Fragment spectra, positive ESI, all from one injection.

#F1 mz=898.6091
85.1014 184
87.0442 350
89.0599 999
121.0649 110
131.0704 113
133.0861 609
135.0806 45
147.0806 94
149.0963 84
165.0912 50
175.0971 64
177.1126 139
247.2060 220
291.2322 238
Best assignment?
[M+NH4]+ of C45H84O16; a weak lead is CCCCCCCCCc1ccc(OCCOCCOCCOCCOCCOCCOCCOCCOCCOCCOCCOCCOCCOCCOCCO)cc1 or something close to it. Eluted at 10.6 min.
Fragment ions: 85.1014 C6H13+; 87.0442 C4H7O2+; 89.0599 C4H9O2+; 121.0649 C8H9O+; 131.0704 C6H11O3+; 133.0861 C6H13O3+; 135.0806 C9H11O+; 147.0806 C10H11O+; 149.0963 C10H13O+; 165.0912 C10H13O2+; 175.0971 C8H15O4+; 177.1126 C8H17O4+; 247.2060 C17H27O+; 291.2322 C19H31O2+
Possible structures for C45H84O16 [M+NH4]+ (probability): CCCCCCCCCc1ccc(OCCOCCOCCOCCOCCOCCOCCOCCOCCOCCOCCOCCOCCOCCOCCO)cc1 0.39; CCC(C)CCC(CC)c1ccc(OCCOCCOCCOCCOCCOCCOCCOCCOCCOCCOCCOCCOCCOCCOCCO)cc1 0.04; something else 0.57

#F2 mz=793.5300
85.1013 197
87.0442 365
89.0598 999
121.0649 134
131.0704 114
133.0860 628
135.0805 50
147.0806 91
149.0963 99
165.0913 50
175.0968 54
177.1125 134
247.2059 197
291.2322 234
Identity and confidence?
[M+H]+ of C41H76O14; a weak lead is CCCCCCCCCc1ccc(OCCOCCOCCOCCOCCOCCOCCOCCOCCOCCOCCOCCOCCO)cc1 or something close to it. Eluted at 10.6 min.
Fragment ions: 85.1013 C6H13+; 87.0442 C4H7O2+; 89.0598 C4H9O2+; 121.0649 C8H9O+; 131.0704 C6H11O3+; 133.0860 C6H13O3+; 135.0805 C9H11O+; 147.0806 C10H11O+; 149.0963 C10H13O+; 165.0913 C10H13O2+; 175.0968 C8H15O4+; 177.1125 C8H17O4+; 247.2059 C17H27O+; 291.2322 C19H31O2+
Possible structures for C41H76O14 [M+H]+ (probability): CCCCCCCCCc1ccc(OCCOCCOCCOCCOCCOCCOCCOCCOCCOCCOCCOCCOCCO)cc1 0.31; CCC(C)CCC(CC)c1ccc(OCCOCCOCCOCCOCCOCCOCCOCCOCCOCCOCCOCCOCCO)cc1 0.05; CCCCCCC(C)(C)c1ccc(OCCOCCOCCOCCOCCOCCOCCOCCOCCOCCOCCOCCOCCO)cc1 0.03; something else 0.61

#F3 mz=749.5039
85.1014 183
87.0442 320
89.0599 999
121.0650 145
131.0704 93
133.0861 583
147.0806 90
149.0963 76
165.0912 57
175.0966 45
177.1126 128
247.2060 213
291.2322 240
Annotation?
[M+H]+ of C39H72O13; a weak lead is CCCCCCCCCc1ccc(OCCOCCOCCOCCOCCOCCOCCOCCOCCOCCOCCOCCO)cc1 or something close to it. Eluted at 10.6 min.
Fragment ions: 85.1014 C6H13+; 87.0442 C4H7O2+; 89.0599 C4H9O2+; 121.0650 C8H9O+; 131.0704 C6H11O3+; 133.0861 C6H13O3+; 147.0806 C10H11O+; 149.0963 C10H13O+; 165.0912 C10H13O2+; 175.0966 C8H15O4+; 177.1126 C8H17O4+; 247.2060 C17H27O+; 291.2322 C19H31O2+
Possible structures for C39H72O13 [M+H]+ (probability): CCCCCCCCCc1ccc(OCCOCCOCCOCCOCCOCCOCCOCCOCCOCCOCCOCCO)cc1 0.38; something else 0.62

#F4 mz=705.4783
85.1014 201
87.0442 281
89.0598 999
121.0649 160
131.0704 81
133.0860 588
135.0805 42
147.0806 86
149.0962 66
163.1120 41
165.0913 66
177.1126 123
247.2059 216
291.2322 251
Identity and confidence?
[M+H]+ of C37H68O12; a weak lead is CCCCCCCCCc1ccc(OCCOCCOCCOCCOCCOCCOCCOCCOCCOCCOCCO)cc1 or something close to it. Eluted at 10.6 min.
Fragment ions: 85.1014 C6H13+; 87.0442 C4H7O2+; 89.0598 C4H9O2+; 121.0649 C8H9O+; 131.0704 C6H11O3+; 133.0860 C6H13O3+; 135.0805 C9H11O+; 147.0806 C10H11O+; 149.0962 C10H13O+; 163.1120 C11H15O+; 165.0913 C10H13O2+; 177.1126 C8H17O4+; 247.2059 C17H27O+; 291.2322 C19H31O2+
Possible structures for C37H68O12 [M+H]+ (probability): CCCCCCCCCc1ccc(OCCOCCOCCOCCOCCOCCOCCOCCOCCOCCOCCO)cc1 0.38; CCCCCCC(C)(C)c1ccc(OCCOCCOCCOCCOCCOCCOCCOCCOCCOCCOCCO)cc1 0.04; CCC(C)CCC(CC)c1ccc(OCCOCCOCCOCCOCCOCCOCCOCCOCCOCCOCCO)cc1 0.03; something else 0.55

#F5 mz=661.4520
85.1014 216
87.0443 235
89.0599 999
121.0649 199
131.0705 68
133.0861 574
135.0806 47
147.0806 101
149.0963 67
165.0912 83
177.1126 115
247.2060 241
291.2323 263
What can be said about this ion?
[M+H]+ of C35H64O11; a weak lead is CCCCCCCCCc1ccc(OCCOCCOCCOCCOCCOCCOCCOCCOCCOCCO)cc1 or something close to it. Class: Phenol ethers. Eluted at 10.7 min.
Fragment ions: 85.1014 C6H13+; 87.0443 C4H7O2+; 89.0599 C4H9O2+; 121.0649 C8H9O+; 131.0705 C6H11O3+; 133.0861 C6H13O3+; 135.0806 C9H11O+; 147.0806 C10H11O+; 149.0963 C10H13O+; 165.0912 C10H13O2+; 177.1126 C8H17O4+; 247.2060 C17H27O+; 291.2323 C19H31O2+
Possible structures for C35H64O11 [M+H]+ (probability): CCCCCCCCCc1ccc(OCCOCCOCCOCCOCCOCCOCCOCCOCCOCCO)cc1 0.28; CC(C)C(C)CC(C)(C)c1ccc(OCCOCCOCCOCCOCCOCCOCCOCCOCCOCCO)cc1 0.07; CCCCCCC(C)(C)c1ccc(OCCOCCOCCOCCOCCOCCOCCOCCOCCOCCO)cc1 0.03; CCC(C)CCC(CC)c1ccc(OCCOCCOCCOCCOCCOCCOCCOCCOCCOCCO)cc1 0.03; CC(C)CCCCCCc1ccc(OCCOCCOCCOCCOCCOCCOCCOCCOCCOCCO)cc1 0.03; something else 0.56

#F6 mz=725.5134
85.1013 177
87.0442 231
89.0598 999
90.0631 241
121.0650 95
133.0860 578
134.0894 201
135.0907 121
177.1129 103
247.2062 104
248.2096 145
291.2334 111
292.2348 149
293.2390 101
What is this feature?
By mass alone: 133.0860 C6H13O3+, 121.0650 C8H9O+, 89.0598 C4H9O2+, 87.0442 C4H7O2+, 85.1013 C6H13+. Possible markers: 133.0860 (polyethylene glycol unit), 89.0598 (polyethylene glycol unit). No confident formula. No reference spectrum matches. Eluted at 10.7 min.

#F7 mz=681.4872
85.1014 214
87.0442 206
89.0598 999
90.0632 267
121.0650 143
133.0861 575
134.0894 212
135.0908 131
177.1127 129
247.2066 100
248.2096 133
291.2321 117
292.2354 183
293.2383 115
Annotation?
By mass alone: 133.0861 C6H13O3+, 121.0650 C8H9O+, 89.0598 C4H9O2+, 87.0442 C4H7O2+, 85.1014 C6H13+. Possible markers: 133.0861 (polyethylene glycol unit), 89.0598 (polyethylene glycol unit). No confident formula. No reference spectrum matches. Eluted at 10.7 min.

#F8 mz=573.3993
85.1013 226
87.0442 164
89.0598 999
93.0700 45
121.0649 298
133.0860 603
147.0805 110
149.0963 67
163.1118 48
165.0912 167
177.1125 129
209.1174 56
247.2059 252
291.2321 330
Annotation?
[M+H]+ of C31H56O9; a weak lead is CCCCCCCCCc1ccc(OCCOCCOCCOCCOCCOCCOCCOCCO)cc1 or something close to it. Eluted at 10.7 min.
Fragment ions: 85.1013 C6H13+; 87.0442 C4H7O2+; 93.0700 C7H9+; 121.0649 C8H9O+; 147.0805 C10H11O+; 149.0963 C10H13O+; 163.1118 C11H15O+; 165.0912 C10H13O2+; 209.1174 C12H17O3+; 247.2059 C17H27O+; 291.2321 C19H31O2+
Possible structures for C31H56O9 [M+H]+ (probability): CCCCCCCCCc1ccc(OCCOCCOCCOCCOCCOCCOCCOCCO)cc1 0.25; CCCCCCC(C)(C)c1ccc(OCCOCCOCCOCCOCCOCCOCCOCCO)cc1 0.06; CCC(C)CCC(CC)c1ccc(OCCOCCOCCOCCOCCOCCOCCOCCO)cc1 0.03; something else 0.66

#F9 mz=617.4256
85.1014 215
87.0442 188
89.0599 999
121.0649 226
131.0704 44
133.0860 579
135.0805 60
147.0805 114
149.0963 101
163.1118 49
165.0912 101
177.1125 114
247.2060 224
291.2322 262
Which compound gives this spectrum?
[M+H]+ of C33H60O10, probably Nonoxynol-9, CCCCCCCCCc1ccc(OCCOCCOCCOCCOCCOCCOCCOCCOCCO)cc1. Class: Phenol ethers. Eluted at 10.7 min.
Fragment ions: 85.1014 C6H13+ from *CCCCCC; 87.0442 C4H7O2+; 89.0599 C4H9O2+ from *CCOCCO; 121.0649 C8H9O+; 131.0704 C6H11O3+; 133.0860 C6H13O3+ from *CCOCCOCCO; 135.0805 C9H11O+; 147.0805 C10H11O+; 149.0963 C10H13O+; 163.1118 C11H15O+; 165.0912 C10H13O2+; 177.1125 C8H17O4+ from *CCOCCOCCOCCO; 247.2060 C17H27O+ from *CCOc1ccc(CCCCCCCCC)cc1; 291.2322 C19H31O2+ from *CCOCCOc1ccc(CCCCCCCCC)cc1
Possible structures for C33H60O10 [M+H]+ (probability): Nonoxynol-9, CCCCCCCCCc1ccc(OCCOCCOCCOCCOCCOCCOCCOCCOCCO)cc1 0.73; CCC(C)CC(C)(CC)c1ccc(OCCOCCOCCOCCOCCOCCOCCOCCOCCO)cc1 0.04; something else 0.23

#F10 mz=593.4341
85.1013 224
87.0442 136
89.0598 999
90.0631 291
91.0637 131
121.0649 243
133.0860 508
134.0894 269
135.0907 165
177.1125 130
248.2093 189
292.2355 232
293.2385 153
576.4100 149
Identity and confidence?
By mass alone: 133.0860 C6H13O3+, 121.0649 C8H9O+, 89.0598 C4H9O2+, 87.0442 C4H7O2+, 85.1013 C6H13+. Possible markers: 133.0860 (polyethylene glycol unit), 89.0598 (polyethylene glycol unit). No confident formula. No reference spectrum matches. Eluted at 10.7 min.

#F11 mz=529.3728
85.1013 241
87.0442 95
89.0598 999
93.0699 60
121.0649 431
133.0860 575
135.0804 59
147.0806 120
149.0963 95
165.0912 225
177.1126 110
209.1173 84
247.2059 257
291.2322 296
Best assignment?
Ion C29H53O8+, likely [M+H]+ of C29H52O8; structure open. Eluted at 10.7 min.
Fragment ions: 85.1013 C6H13+; 87.0442 C4H7O2+; 93.0699 C7H9+; 121.0649 C8H9O+; 135.0804 C9H11O+; 147.0806 C10H11O+; 149.0963 C10H13O+; 165.0912 C10H13O2+; 209.1173 C12H17O3+; 247.2059 C17H27O+; 291.2322 C19H31O2+
Possible structures for C29H52O8 [M+H]+ (probability): CCCCCCCCCc1ccc(OCCOCCOCCOCCOCCOCCOCCO)cc1 0.22; CCCCCCC(C)(C)c1ccc(OCCOCCOCCOCCOCCOCCOCCO)cc1 0.15; something else 0.63

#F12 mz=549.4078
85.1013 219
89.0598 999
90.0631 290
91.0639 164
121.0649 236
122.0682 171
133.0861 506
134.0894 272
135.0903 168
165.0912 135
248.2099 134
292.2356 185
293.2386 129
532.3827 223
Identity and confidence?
By mass alone: 165.0912 C10H13O2+, 133.0861 C6H13O3+, 121.0649 C8H9O+, 89.0598 C4H9O2+, 85.1013 C6H13+. Possible markers: 133.0861 (polyethylene glycol unit), 89.0598 (polyethylene glycol unit). No confident formula. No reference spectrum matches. Eluted at 10.7 min.

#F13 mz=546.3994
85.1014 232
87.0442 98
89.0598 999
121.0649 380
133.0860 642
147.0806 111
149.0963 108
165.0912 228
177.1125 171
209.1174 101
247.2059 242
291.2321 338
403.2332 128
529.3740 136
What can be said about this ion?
[M+NH4]+ of C29H52O8; a weak lead is CCCCCCCCCc1ccc(OCCOCCOCCOCCOCCOCCOCCO)cc1 or something close to it. Eluted at 10.7 min.
Fragment ions: 85.1014 C6H13+; 87.0442 C4H7O2+; 121.0649 C8H9O+; 147.0806 C10H11O+; 149.0963 C10H13O+; 165.0912 C10H13O2+; 209.1174 C12H17O3+; 247.2059 C17H27O+; 291.2321 C19H31O2+; 403.2332 C20H35O8+; 529.3740 C29H53O8+ (NH3 lost)
Possible structures for C29H52O8 [M+NH4]+ (probability): CCCCCCCCCc1ccc(OCCOCCOCCOCCOCCOCCOCCO)cc1 0.22; CCCCCCC(C)(C)c1ccc(OCCOCCOCCOCCOCCOCCOCCO)cc1 0.18; something else 0.60

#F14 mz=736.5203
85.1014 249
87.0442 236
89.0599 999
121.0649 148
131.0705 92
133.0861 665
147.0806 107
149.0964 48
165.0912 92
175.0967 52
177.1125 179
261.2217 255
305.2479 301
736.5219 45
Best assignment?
Ion C38H74NO12+, likely [M+NH4]+ of C38H70O12; structure open. Eluted at 10.8 min.
Fragment ions: 85.1014 C6H13+; 87.0442 C4H7O2+; 89.0599 C4H9O2+; 121.0649 C8H9O+; 131.0705 C6H11O3+; 133.0861 C6H13O3+; 147.0806 C10H11O+; 149.0964 C10H13O+; 165.0912 C10H13O2+; 175.0967 C8H15O4+; 177.1125 C8H17O4+; 261.2217 C18H29O+; 305.2479 C20H33O2+; 736.5219 precursor
Possible structures for C38H70O12 [M+NH4]+ (probability): CCCCCCCCCCc1ccc(OCCOCCOCCOCCOCCOCCOCCOCCOCCOCCOCCO)cc1 (in silico) 0.12; something else 0.88

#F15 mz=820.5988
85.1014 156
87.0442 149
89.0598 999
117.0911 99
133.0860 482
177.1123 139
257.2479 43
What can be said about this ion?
Ion C40H86NO15+, likely [M+NH4]+ of C40H82O15; structure open. Eluted at 10.8 min.
Fragment ions: 85.1014 C6H13+; 87.0442 C4H7O2+; 89.0598 C4H9O2+; 117.0911 C6H13O2+; 133.0860 C6H13O3+; 177.1123 C8H17O4+; 257.2479 C16H33O2+
Possible structures for C40H82O15 [M+NH4]+ (probability): CCCCCCCCCCCCOCCOCCOCCOCCOCCOCCOCCOCCOCCOCCOCCOCCOCCOCCO 0.30; something else 0.70

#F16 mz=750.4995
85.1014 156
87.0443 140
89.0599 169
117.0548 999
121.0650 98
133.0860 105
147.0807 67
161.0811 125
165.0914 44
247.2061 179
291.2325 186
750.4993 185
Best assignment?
Tentatively CCCCCCCCCc1ccc(OCCOCCOCCOCCOCCOCCOCCOCCOCCOCCOCC(=O)OC)cc1 (C38H68O13, [M+NH4]+). Eluted at 10.9 min.
Fragment ions: 85.1014 C6H13+; 87.0443 C4H7O2+; 89.0599 C4H9O2+; 117.0548 C5H9O3+; 121.0650 C8H9O+; 133.0860 C6H13O3+; 147.0807 C10H11O+; 161.0811 C7H13O4+; 165.0914 C10H13O2+; 247.2061 C17H27O+; 291.2325 C19H31O2+; 750.4993 precursor
Possible structures for C38H68O13 [M+NH4]+ (probability): CCCCCCCCCc1ccc(OCCOCCOCCOCCOCCOCCOCCOCCOCCOCCOCC(=O)OC)cc1 0.70; CCCCCCCCCc1ccc(OCCOCCOCCOCCOCCOCCOCCOCCOCCOCCOCCC(=O)O)cc1 0.05; something else 0.25

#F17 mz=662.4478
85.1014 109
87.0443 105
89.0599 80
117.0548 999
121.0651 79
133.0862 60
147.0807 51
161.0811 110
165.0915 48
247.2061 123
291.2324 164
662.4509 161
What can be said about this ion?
[M+NH4]+ of C34H60O11; a weak lead is CCCCCCCCCc1ccc(OCCOCCOCCOCCOCCOCCOCCOCCOCC(=O)OC)cc1 or something close to it. Eluted at 10.9 min.
Fragment ions: 85.1014 C6H13+; 87.0443 C4H7O2+; 89.0599 C4H9O2+; 117.0548 C5H9O3+; 121.0651 C8H9O+; 133.0862 C6H13O3+; 147.0807 C10H11O+; 161.0811 C7H13O4+; 165.0915 C10H13O2+; 247.2061 C17H27O+; 291.2324 C19H31O2+; 662.4509 precursor
Possible structures for C34H60O11 [M+NH4]+ (probability): CCCCCCCCCc1ccc(OCCOCCOCCOCCOCCOCCOCCOCCOCC(=O)OC)cc1 0.40; CCCCCCCCCc1ccc(OCCOCCOCCOCCOCCOCCOCCOCCOCCC(=O)O)cc1 0.05; CCC(C)(C)CC(C)(C)c1ccc(OCCOCCOCCOCCOCCOCCOCCOCCOCC(=O)OC)cc1 (in silico) 0.03; something else 0.52

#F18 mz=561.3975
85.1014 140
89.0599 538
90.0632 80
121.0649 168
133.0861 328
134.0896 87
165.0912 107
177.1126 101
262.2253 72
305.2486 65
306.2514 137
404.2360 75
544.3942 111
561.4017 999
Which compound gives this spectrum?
By mass alone: 165.0912 C10H13O2+, 133.0861 C6H13O3+, 121.0649 C8H9O+, 89.0599 C4H9O2+, 85.1014 C6H13+. Possible markers: 133.0861 (polyethylene glycol unit), 89.0599 (polyethylene glycol unit). No confident formula. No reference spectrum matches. Eluted at 10.9 min.

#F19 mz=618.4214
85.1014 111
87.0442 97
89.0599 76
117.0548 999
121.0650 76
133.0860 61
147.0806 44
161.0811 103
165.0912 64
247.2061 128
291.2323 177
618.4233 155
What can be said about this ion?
[M+NH4]+ of C32H56O10; a weak lead is CCCCCCCCCc1ccc(OCCOCCOCCOCCOCCOCCOCCOCC(=O)OC)cc1 or something close to it. Eluted at 10.9 min.
Fragment ions: 85.1014 C6H13+; 87.0442 C4H7O2+; 89.0599 C4H9O2+; 117.0548 C5H9O3+; 121.0650 C8H9O+; 133.0860 C6H13O3+; 147.0806 C10H11O+; 161.0811 C7H13O4+; 165.0912 C10H13O2+; 247.2061 C17H27O+; 291.2323 C19H31O2+; 618.4233 precursor
Possible structures for C32H56O10 [M+NH4]+ (probability): CCCCCCCCCc1ccc(OCCOCCOCCOCCOCCOCCOCCOCC(=O)OC)cc1 0.35; CCCCCCCCCc1ccc(OCCOCCOCCOCCOCCOCCOCCOCCC(=O)O)cc1 0.07; something else 0.58

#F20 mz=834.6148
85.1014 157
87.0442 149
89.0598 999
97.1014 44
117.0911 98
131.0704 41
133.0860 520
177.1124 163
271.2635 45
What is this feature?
[M+NH4]+ of C41H84O15; a weak lead is CCCCCCCCCCCCCOCCOCCOCCOCCOCCOCCOCCOCCOCCOCCOCCOCCOCCOCCO or something close to it. Eluted at 11.0 min.
Fragment ions: 85.1014 C6H13+; 87.0442 C4H7O2+; 89.0598 C4H9O2+; 97.1014 C7H13+; 117.0911 C6H13O2+; 131.0704 C6H11O3+; 133.0860 C6H13O3+; 177.1124 C8H17O4+; 271.2635 C17H35O2+
Possible structures for C41H84O15 [M+NH4]+ (probability): CCCCCCCCCCCCCOCCOCCOCCOCCOCCOCCOCCOCCOCCOCCOCCOCCOCCOCCO 0.37; CC(C)CCCCCCCCCCOCCOCCOCCOCCOCCOCCOCCOCCOCCOCCOCCOCCOCCOCCO 0.05; something else 0.58

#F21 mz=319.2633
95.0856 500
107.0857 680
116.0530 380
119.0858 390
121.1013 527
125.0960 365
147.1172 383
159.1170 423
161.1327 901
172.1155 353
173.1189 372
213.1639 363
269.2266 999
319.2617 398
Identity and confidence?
Ion C21H35O2+, likely [M+H]+ of C21H34O2; structure open. Eluted at 11.1 min.
Fragment ions: 95.0856 C7H11+; 107.0857 C8H11+; 119.0858 C9H11+; 121.1013 C9H13+; 125.0960 C8H13O+; 147.1172 C11H15+; 159.1170 C12H15+; 161.1327 C12H17+; 269.2266 C20H29+ (CH6O2 lost); 319.2617 precursor
Possible structures for C21H34O2 [M+H]+ (probability): COC1CCC2C3CCC4CC(=O)C(C)CC4(C)C3CCC12C 0.08; COC1(C)CCC2C3CCC4CC(=O)CCC4(C)C3CCC21C 0.06; COC1CCC2C3CCC4(C)CC(=O)CCC4(C)C3CCC12C 0.04; CCC12CCC(=O)CC1CCC1C3CCC(OC)C3(C)CCC12 0.04; something else 0.78

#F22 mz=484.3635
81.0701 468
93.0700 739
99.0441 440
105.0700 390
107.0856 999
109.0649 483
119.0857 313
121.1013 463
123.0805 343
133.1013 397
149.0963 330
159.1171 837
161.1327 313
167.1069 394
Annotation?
Best ion formula, uncertain: C27H50NO6+. Eluted at 11.2 min.
Fragment ions: 81.0701 C6H9+; 93.0700 C7H9+; 99.0441 C5H7O2+; 105.0700 C8H9+; 107.0856 C8H11+; 109.0649 C7H9O+; 119.0857 C9H11+; 121.1013 C9H13+; 123.0805 C8H11O+; 133.1013 C10H13+; 149.0963 C10H13O+; 159.1171 C12H15+; 161.1327 C12H17+; 167.1069 C10H15O2+

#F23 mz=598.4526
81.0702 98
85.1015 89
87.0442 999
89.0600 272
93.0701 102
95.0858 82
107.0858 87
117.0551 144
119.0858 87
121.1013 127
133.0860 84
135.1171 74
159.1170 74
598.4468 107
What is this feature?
Ion C30H64NO10+, likely [M+NH4]+ of C30H60O10; structure open. This scan alone may not settle the call. Eluted at 11.2 min.
Fragment ions: 81.0702 C6H9+; 85.1015 C6H13+; 87.0442 C4H7O2+; 89.0600 C4H9O2+; 93.0701 C7H9+; 95.0858 C7H11+; 107.0858 C8H11+; 117.0551 C5H9O3+; 119.0858 C9H11+; 121.1013 C9H13+; 133.0860 C6H13O3+; 135.1171 C10H15+; 159.1170 C12H15+; 598.4468 precursor
Possible structures for C30H60O10 [M+NH4]+ (probability): CCCCCCCCCCCCCC(=O)OCCOCCOCCOCCOCCOCCOCCOCCO 0.18; something else 0.82

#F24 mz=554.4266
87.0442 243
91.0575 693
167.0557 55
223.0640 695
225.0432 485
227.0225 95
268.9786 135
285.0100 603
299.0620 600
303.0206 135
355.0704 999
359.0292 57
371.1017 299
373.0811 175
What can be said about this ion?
Likely siloxane background ion. Eluted at 11.2 min.

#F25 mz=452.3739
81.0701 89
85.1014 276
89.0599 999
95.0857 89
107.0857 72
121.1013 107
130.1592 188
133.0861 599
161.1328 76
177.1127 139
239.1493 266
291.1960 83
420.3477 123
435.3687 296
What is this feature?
Best ion formula, uncertain: C27H50NO4+. This scan alone may not settle the call. Eluted at 11.2 min.
Fragment ions: 81.0701 C6H9+; 85.1014 C6H13+; 95.0857 C7H11+; 107.0857 C8H11+; 121.1013 C9H13+; 130.1592 C8H20N+; 161.1328 C12H17+; 420.3477 C26H46NO3+ (CH4O lost)

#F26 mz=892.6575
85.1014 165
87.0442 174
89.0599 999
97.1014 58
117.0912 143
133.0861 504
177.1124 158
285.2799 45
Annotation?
[M+NH4]+ of C44H90O16; a weak lead is CCCCCCCCCCCCCCOCCOCCOCCOCCOCCOCCOCCOCCOCCOCCOCCOCCOCCOCCOCCO or something close to it. Eluted at 11.3 min.
Fragment ions: 85.1014 C6H13+; 87.0442 C4H7O2+; 89.0599 C4H9O2+; 97.1014 C7H13+; 117.0912 C6H13O2+; 133.0861 C6H13O3+; 177.1124 C8H17O4+; 285.2799 C18H37O2+
Possible structures for C44H90O16 [M+NH4]+ (probability): CCCCCCCCCCCCCCOCCOCCOCCOCCOCCOCCOCCOCCOCCOCCOCCOCCOCCOCCOCCO 0.33; something else 0.67

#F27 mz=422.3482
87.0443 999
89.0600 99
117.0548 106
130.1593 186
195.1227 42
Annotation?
Ion C22H48NO6+, likely [M+NH4]+ of C22H44O6; structure open. Eluted at 11.3 min.
Fragment ions: 87.0443 C4H7O2+; 117.0548 C5H9O3+; 195.1227 C8H19O5+
Possible structures for C22H44O6 [M+NH4]+ (probability): 2-[2-[2-(2-dodecoxyethoxy)ethoxy]ethoxy]ethyl acetate, CCCCCCCCCCCCOCCOCCOCCOCCOC(C)=O 0.23; methyl 3-[2-[2-(2-dodecoxyethoxy)ethoxy]ethoxy]propanoate, CCCCCCCCCCCCOCCOCCOCCOCCC(=O)OC 0.14; something else 0.63

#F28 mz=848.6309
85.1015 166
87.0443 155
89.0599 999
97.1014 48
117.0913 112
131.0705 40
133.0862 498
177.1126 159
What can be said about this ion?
Ion C42H90NO15+, likely [M+NH4]+ of C42H86O15; structure open. Eluted at 11.3 min.
Fragment ions: 85.1015 C6H13+; 87.0443 C4H7O2+; 89.0599 C4H9O2+; 97.1014 C7H13+; 117.0913 C6H13O2+; 131.0705 C6H11O3+; 133.0862 C6H13O3+; 177.1126 C8H17O4+
Possible structures for C42H86O15 [M+NH4]+ (probability): CCCCCCCCCCCCCCOCCOCCOCCOCCOCCOCCOCCOCCOCCOCCOCCOCCOCCOCCO 0.47; something else 0.53

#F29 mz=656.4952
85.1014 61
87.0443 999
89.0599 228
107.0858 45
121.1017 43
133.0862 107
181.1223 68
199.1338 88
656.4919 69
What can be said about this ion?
Best ion formula, uncertain: C33H70NO11+. The call may need more than this one scan. Eluted at 11.3 min.
Fragment ions: 85.1014 C6H13+; 87.0443 C4H7O2+; 89.0599 C4H9O2+; 107.0858 C8H11+; 121.1017 C9H13+; 133.0862 C6H13O3+; 181.1223 C11H17O2+; 199.1338 C11H19O3+; 656.4919 precursor

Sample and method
Source given for the study: environmental samples
MS platform: Q Exactive
Preparation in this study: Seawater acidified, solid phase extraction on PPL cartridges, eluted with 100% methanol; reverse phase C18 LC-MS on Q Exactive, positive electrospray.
Extract: solid phase extraction (PPL), methanol
Material: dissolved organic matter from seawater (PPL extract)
Setting: Station M
Method: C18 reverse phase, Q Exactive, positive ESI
Data set: Lab ETNP 2017 and 2018
